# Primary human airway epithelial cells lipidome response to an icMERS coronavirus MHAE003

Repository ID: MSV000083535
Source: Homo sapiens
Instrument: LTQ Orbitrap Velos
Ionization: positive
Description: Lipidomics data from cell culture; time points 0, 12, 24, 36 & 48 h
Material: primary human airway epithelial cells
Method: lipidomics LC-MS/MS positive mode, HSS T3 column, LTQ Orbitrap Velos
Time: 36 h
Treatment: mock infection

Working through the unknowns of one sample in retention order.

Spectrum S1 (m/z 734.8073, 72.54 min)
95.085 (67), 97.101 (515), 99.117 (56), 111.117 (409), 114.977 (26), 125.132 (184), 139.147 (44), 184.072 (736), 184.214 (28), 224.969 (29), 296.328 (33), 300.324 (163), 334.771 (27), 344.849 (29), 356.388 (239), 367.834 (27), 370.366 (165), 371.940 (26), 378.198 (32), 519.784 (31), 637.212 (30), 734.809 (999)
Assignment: Low-mass fragments fit 139.147 C10H19+, 125.132 C9H17+, 111.117 C8H15+, 99.117 C7H15+, 97.101 C7H13+, 95.085 C7H11+.

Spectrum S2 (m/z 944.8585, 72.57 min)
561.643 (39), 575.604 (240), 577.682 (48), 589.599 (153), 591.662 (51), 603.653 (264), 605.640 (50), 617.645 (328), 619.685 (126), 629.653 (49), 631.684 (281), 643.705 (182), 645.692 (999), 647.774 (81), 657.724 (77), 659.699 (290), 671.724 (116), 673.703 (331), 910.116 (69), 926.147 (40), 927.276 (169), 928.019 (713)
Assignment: Tentative composition C60H114NO6+.

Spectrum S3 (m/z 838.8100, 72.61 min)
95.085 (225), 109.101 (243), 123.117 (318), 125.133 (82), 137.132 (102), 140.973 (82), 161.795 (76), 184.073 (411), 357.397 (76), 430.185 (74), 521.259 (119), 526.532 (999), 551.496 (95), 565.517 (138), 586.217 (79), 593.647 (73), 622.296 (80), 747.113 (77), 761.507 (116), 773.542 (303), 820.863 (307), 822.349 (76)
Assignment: Low-mass fragments fit 137.132 C10H17+, 125.133 C9H17+, 123.117 C9H15+, 109.101 C8H13+, 95.085 C7H11+.
